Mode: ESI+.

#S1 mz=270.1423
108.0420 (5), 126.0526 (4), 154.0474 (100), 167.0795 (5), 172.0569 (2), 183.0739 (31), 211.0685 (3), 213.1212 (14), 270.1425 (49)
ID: Ion formula probably C10H21N3NaO4+. Another ion of the same compound would help confirm this. RT = 20 s.
Annotated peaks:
108.0420 = C4H7NNaO+
154.0474 = C5H9NNaO3+
167.0795 = C6H12N2NaO2+
183.0739 = C6H12N2NaO3+ (loss of C4H9NO)
213.1212 = C8H18N2NaO3+ (loss of C2H3NO)
270.1425 = precursor

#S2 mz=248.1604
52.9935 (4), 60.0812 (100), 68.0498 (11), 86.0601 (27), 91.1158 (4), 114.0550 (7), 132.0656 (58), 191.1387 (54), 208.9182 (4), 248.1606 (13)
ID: Ion formula probably C10H22N3O4+. Class: Carboxylic acids and derivatives. RT = 21 s.
Annotated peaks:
60.0812 = C3H10N+
68.0498 = C4H6N+
86.0601 = C4H8NO+
114.0550 = C5H8NO2+
132.0656 = C5H10NO3+
191.1387 = C8H19N2O3+ (loss of C2H3NO)
248.1606 = precursor

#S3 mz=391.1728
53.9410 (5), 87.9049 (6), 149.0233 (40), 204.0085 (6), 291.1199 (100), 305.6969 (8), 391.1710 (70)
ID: Ion formula probably C19H28NaO7+. RT = 183 s.
Annotated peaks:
149.0233 = C8H5O3+
291.1199 = C14H20NaO5+
391.1710 = precursor

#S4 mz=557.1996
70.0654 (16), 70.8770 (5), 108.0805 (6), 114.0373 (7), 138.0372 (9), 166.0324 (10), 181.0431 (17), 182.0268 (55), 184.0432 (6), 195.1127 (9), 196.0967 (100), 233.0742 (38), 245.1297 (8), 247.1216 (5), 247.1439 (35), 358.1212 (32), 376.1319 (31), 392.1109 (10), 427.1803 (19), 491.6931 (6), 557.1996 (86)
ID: By mass alone: 108.0805 C7H10N+, 70.0654 C4H8N+. Commonly read as 70.0654 (proline immonium), though other structures fit. No formula scored well. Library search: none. RT = 304 s

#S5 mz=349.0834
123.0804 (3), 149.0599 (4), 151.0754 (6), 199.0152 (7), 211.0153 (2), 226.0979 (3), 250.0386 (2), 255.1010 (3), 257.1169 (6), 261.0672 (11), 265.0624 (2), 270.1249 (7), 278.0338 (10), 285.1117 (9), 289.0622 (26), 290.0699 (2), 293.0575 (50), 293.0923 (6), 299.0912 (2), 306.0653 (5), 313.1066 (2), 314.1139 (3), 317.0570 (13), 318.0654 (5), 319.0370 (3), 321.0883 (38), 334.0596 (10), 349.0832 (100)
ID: [M+H]+ of C18H17ClO5; probably COc1cc(C)c2c(c1C)OC(=O)c1c(C)c(Cl)c(O)c(C)c1O2 or a near isomer. RT = 391 s.
Ranked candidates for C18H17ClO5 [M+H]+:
COc1cc(C)c2c(c1C)OC(=O)c1c(C)c(Cl)c(O)c(C)c1O2: 0.48
COc1c(C)c2c(c(C)c1Cl)Oc1c(C)c(O)cc(C)c1C(=O)O2: 0.18
not listed: 0.34
Annotated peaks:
123.0804 = C8H11O+
149.0599 = C9H9O2+
151.0754 = C9H11O2+
199.0152 = C9H8ClO3+
211.0153 = C10H8ClO3+
255.1010 = C16H15O3+ (loss of C2H3ClO2)
257.1169 = C16H17O3+ (loss of C2HClO2)
261.0672 = C15H14ClO2+ (loss of C3H4O3)
265.0624 = C14H14ClO3+ (loss of C4H4O2)
270.1249 = C17H18O3+•
278.0338 = C14H11ClO4+•
285.1117 = C17H17O4+ (loss of CHClO)
289.0622 = C16H14ClO3+ (loss of C2H4O2)
293.0575 = C15H14ClO4+ (loss of C3H4O)
299.0912 = C17H15O5+ (loss of CH3Cl)
306.0653 = C16H15ClO4+•
313.1066 = C18H17O5+ (loss of HCl)
317.0570 = C17H14ClO4+ (loss of CH4O)
318.0654 = C17H15ClO4+•
319.0370 = C16H12ClO5+ (loss of C2H6)
321.0883 = C17H18ClO4+ (loss of CO)
334.0596 = C17H15ClO5+•
349.0832 = precursor

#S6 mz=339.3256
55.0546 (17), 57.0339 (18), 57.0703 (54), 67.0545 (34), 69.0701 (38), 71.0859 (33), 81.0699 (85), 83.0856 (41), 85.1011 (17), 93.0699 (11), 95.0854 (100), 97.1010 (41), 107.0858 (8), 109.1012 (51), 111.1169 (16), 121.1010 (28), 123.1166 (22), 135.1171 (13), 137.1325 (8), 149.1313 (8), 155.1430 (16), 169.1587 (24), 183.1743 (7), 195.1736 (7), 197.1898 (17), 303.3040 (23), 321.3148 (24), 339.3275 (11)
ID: Tentatively 8-hydroxydocosanoic acid, CCCCCCCCCCCCCCC(O)CCCCCCC(=O)O or a related isomer (C22H44O3, [M+H-H2O]+). Class: Fatty Acyls. RT = 399 s.
Annotated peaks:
55.0546 = C4H7+
57.0339 = C3H5O+
57.0703 = C4H9+
67.0545 = C5H7+
69.0701 = C5H9+
71.0859 = C5H11+
81.0699 = C6H9+
83.0856 = C6H11+
85.1011 = C6H13+
93.0699 = C7H9+
95.0854 = C7H11+
97.1010 = C7H13+
107.0858 = C8H11+
109.1012 = C8H13+
111.1169 = C8H15+
121.1010 = C9H13+
123.1166 = C9H15+
135.1171 = C10H15+
137.1325 = C10H17+
155.1430 = C10H19O+
169.1587 = C11H21O+
183.1743 = C12H23O+
195.1736 = C13H23O+
197.1898 = C13H25O+
303.3040 = C22H39+ (loss of 2 H2O)
321.3148 = C22H41O+ (loss of H2O)
339.3275 = precursor

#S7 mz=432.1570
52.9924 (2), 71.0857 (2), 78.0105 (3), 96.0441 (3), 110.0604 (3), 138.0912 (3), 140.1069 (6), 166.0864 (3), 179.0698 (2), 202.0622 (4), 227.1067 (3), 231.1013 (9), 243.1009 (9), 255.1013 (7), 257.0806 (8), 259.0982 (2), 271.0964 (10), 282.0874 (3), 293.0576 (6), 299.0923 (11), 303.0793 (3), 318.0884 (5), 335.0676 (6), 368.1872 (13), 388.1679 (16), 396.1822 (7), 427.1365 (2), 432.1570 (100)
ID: Losses from the precursor: CO2 to 388.1679. By mass alone: 166.0864 C9H12NO2+, 140.1069 C8H14NO+, 138.0912 C8H12NO+, 110.0604 C6H8NO+, 96.0441 C5H6NO+, 71.0857 C5H11+. No formula scored well. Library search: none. RT = 419 s

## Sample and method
Source given for the study: environmental samples
Acquired on: Q Exactive
Study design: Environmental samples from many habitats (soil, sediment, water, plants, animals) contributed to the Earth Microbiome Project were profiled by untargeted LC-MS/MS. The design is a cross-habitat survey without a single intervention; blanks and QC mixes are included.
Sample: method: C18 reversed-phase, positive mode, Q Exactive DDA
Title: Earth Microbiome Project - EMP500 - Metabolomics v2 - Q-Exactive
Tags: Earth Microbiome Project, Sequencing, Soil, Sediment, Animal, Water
